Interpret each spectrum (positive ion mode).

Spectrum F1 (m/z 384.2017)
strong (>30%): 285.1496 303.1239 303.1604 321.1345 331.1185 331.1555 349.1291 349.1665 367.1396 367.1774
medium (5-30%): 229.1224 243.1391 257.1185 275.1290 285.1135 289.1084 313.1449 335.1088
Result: C19H30NO7+; most likely C19H26O7 as [M+NH4]+. No structure assigned. RT 5.2 min.

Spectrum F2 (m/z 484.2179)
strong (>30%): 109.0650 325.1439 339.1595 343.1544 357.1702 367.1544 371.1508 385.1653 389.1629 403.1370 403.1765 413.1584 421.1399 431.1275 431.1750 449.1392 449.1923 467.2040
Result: C23H34NO10+; most likely C23H30O10 as [M+NH4]+. No structure assigned. RT 5.2 min.

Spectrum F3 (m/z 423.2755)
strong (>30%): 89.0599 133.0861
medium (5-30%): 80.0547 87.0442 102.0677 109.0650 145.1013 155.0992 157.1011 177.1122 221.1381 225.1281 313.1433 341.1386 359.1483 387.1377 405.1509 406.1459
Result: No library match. Tentative formulas, best first: C24H39O6+, score 0.15. Low-mass fragments fit 157.1011 C12H13+, 145.1013 C11H13+, 133.0861 C6H13O3+, 109.0650 C7H9O+, 89.0599 C4H9O2+, 87.0442 C4H7O2+. Commonly read as 133.0861 (polyethylene glycol unit), 89.0599 (polyethylene glycol unit), though other structures fit. RT 5.3 min.

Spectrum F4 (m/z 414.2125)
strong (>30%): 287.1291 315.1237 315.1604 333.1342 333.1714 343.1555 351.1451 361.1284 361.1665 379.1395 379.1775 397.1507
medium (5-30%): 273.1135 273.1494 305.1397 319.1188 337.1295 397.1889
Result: C20H32NO8+; most likely C20H28O8 as [M+NH4]+. No structure assigned. RT 5.3 min.

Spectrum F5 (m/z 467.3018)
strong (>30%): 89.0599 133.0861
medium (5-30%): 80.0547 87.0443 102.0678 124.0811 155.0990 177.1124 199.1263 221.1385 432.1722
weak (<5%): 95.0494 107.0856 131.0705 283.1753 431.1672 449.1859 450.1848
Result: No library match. Tentative formulas, best first: C26H43O7+, score 0.20. Low-mass fragments fit 133.0861 C6H13O3+, 89.0599 C4H9O2+, 87.0443 C4H7O2+. Commonly read as 133.0861 (polyethylene glycol unit), 89.0599 (polyethylene glycol unit), though other structures fit. RT 5.4 min.

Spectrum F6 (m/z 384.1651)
strong (>30%): 275.1279 [C16H19O4+] 285.1488 303.1230 [C17H19O5+ (CH7NO3 lost)] 303.1594 313.1439 321.1336 [C17H21O6+ (CH5NO2 lost)] 331.1175 [C18H19O6+ (2 H2O + NH3 lost)] 331.1545 349.1279 [C18H21O7+ (H2O + NH3 lost)] 349.1652 367.1385 [C18H23O8+ (NH3 lost)] 367.1765
medium (5-30%): 229.1225 [C15H17O2+] 243.1383 [C16H19O2+] 257.1175 [C16H17O3+] 257.1540 [C17H21O2+] 289.1437 [C17H21O4+ (CH5NO4 lost)] 321.1701
Result: C18H26NO8+; most likely C18H22O8 as [M+NH4]+. No structure assigned. RT 5.5 min.

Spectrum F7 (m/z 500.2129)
strong (>30%): 83.0494 [C5H7O+] 109.0650 [C7H9O+] 135.0806 [C9H11O+] 161.0962 [C11H13O+] 173.0965 [C12H13O+] 341.1390 [C20H21O5+] 359.1508 387.1441 [C21H23O7+] 401.1551 401.2067 405.1553 [C21H25O8+ (C2H9NO3 lost)] 419.1709 [C22H27O8+ (CH7NO3 lost)] 429.1423 429.2012 437.1874 447.1580 447.2201 465.1768 [C23H29O10+ (H2O + NH3 lost)]
Result: Best ion formula, uncertain: C23H34NO11+. RT 5.5 min.

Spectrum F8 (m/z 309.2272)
strong (>30%): 111.0442 [C6H7O2+] 117.0911 [C6H13O2+] 129.0547 [C6H9O3+] 130.0581 147.0653 [C6H11O4+] 148.0686
medium (5-30%): 101.0598 [C5H9O2+] 112.0475 157.1014 [C12H13+] 175.1331 [C9H19O3+] 203.1063 217.1224 245.1178 245.1541 263.1269 273.1491 291.1248 291.1602
Result: Best ion formula, uncertain: C15H33O6+. RT 5.6 min.

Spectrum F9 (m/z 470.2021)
strong (>30%): 343.1542 [C20H23O5+] 371.1484 [C21H23O6+ (CH9NO4 lost)] 371.1865 389.1597 [C21H25O7+ (CH7NO3 lost)] 399.1822 407.1719 417.1542 [C22H25O8+ (2 H2O + NH3 lost)] 417.1948 435.1615 453.1753 [C22H29O10+ (NH3 lost)]
medium (5-30%): 311.1280 [C19H19O4+] 325.1439 [C20H21O4+] 329.1387 [C19H21O5+] 353.1754 357.1336 [C20H21O6+] 361.1650 [C20H25O6+] 375.1443 [C20H23O7+ (C2H9NO3 lost)] 399.1425
Result: C22H32NO10+; most likely C22H28O10 as [M+NH4]+. No structure assigned. RT 5.6 min.

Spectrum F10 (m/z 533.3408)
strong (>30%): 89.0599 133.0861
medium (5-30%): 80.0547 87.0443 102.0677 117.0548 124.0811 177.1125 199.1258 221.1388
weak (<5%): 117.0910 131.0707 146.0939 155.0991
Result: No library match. Formula: undetermined. Low-mass fragments fit 133.0861 C6H13O3+, 117.0548 C5H9O3+, 89.0599 C4H9O2+, 87.0443 C4H7O2+. Commonly read as 133.0861 (polyethylene glycol unit), 89.0599 (polyethylene glycol unit), though other structures fit. RT 5.7 min.

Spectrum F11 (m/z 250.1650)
strong (>30%): 111.0440 [C6H7O2+] 115.0753 [C6H11O2+] 143.0702 161.0808 [C7H13O4+ (C4H11NO lost)]
medium (5-30%): 83.0492 [C5H7O+] 97.0648 [C6H9O+] 129.0546 [C6H9O3+]
weak (<5%): 101.0597
Result: C11H24NO5+; most likely C11H20O5 as [M+NH4]+. No structure assigned. RT 5.7 min.
Structure candidates for C11H20O5 [M+NH4]+, most likely first: 0.11 7-(4-hydroxybutoxy)-7-oxoheptanoic acid, O=C(O)CCCCCC(=O)OCCCCO; 0.08 6-O-(4-hydroxybutyl) 1-O-methyl hexanedioate, COC(=O)CCCCC(=O)OCCCCO; 0.81 other

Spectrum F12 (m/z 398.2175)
strong (>30%): 271.1332 [C17H19O3+] 317.1386 [C18H21O5+ (C2H11NO2 lost)] 317.1754 [C19H25O4+ (CH7NO3 lost)] 335.1493 [C18H23O6+ (C2H9NO lost)] 345.1331 345.1706 [C20H25O5+ (2 H2O + NH3 lost)] 363.1440 363.1816 [C20H27O6+ (H2O + NH3 lost)] 381.1549
medium (5-30%): 229.1225 243.1382 257.1175 289.1440 [C17H21O4+] 299.1282 [C18H19O4+ (C2H13NO3 lost)] 299.1644 [C19H23O3+ (CH9NO4 lost)] 303.1231 [C17H19O5+ (C3H13NO2 lost)] 327.1597 [C20H23O4+ (H9NO3 lost)] 381.1926
Result: C20H32NO7+; most likely C20H28O7 as [M+NH4]+. No structure assigned. RT 5.7 min.

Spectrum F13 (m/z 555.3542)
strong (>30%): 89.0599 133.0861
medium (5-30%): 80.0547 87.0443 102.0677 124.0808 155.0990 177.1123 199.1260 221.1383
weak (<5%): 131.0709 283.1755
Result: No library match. Formula: undetermined. Low-mass fragments fit 133.0861 C6H13O3+, 89.0599 C4H9O2+, 87.0443 C4H7O2+. Commonly read as 133.0861 (polyethylene glycol unit), 89.0599 (polyethylene glycol unit), though other structures fit. RT 5.8 min.

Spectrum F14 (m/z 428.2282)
strong (>30%): 301.1438 [C18H21O4+] 329.1385 [C19H21O5+ (C2H13NO3 lost)] 333.1334 [C18H21O6+ (C3H13NO2 lost)] 347.1493 [C19H23O6+ (C2H11NO2 lost)] 365.1599 [C19H25O7+ (C2H9NO lost)] 375.1440 375.1818 393.1548 393.1931 411.1635
medium (5-30%): 287.1281 315.1228 [C18H19O5+] 319.1545 [C18H23O5+] 329.1755 [C20H25O4+ (CH9NO4 lost)] 347.1865 [C20H27O5+ (CH7NO3 lost)] 351.1443 [C18H23O7+ (C3H11NO lost)] 357.1328 357.1705 [C21H25O5+ (H9NO3 lost)]
Result: C21H34NO8+; most likely C21H30O8 as [M+NH4]+. No structure assigned. RT 5.8 min.

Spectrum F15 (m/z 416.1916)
strong (>30%): 275.1279 [C16H19O4+] 303.1228 [C17H19O5+] 317.1382 [C18H21O5+ (CH9NO4 lost)] 317.1750 321.1333 [C17H21O6+ (C2H9NO3 lost)] 335.1489 [C18H23O6+ (CH7NO3 lost)] 345.1328 [C19H21O6+ (H9NO3 lost)] 345.1701 353.1595 [C18H25O7+ (CH5NO2 lost)] 363.1433 [C19H23O7+ (2 H2O + NH3 lost)] 363.1808 367.1385 [C18H23O8+ (CH7NO lost)] 381.1541 [C19H25O8+ (H2O + NH3 lost)] 381.1923 399.1654 [C19H27O9+ (NH3 lost)]
medium (5-30%): 289.1434 [C17H21O4+] 339.1439 [C17H23O7+ (C2H7NO2 lost)] 349.1279 [C18H21O7+ (CH9NO2 lost)]
Result: C19H30NO9+; most likely C19H26O9 as [M+NH4]+. No structure assigned. RT 5.8 min.

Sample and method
Source given for the study: environmental samples
Instrument: Q Exactive
Study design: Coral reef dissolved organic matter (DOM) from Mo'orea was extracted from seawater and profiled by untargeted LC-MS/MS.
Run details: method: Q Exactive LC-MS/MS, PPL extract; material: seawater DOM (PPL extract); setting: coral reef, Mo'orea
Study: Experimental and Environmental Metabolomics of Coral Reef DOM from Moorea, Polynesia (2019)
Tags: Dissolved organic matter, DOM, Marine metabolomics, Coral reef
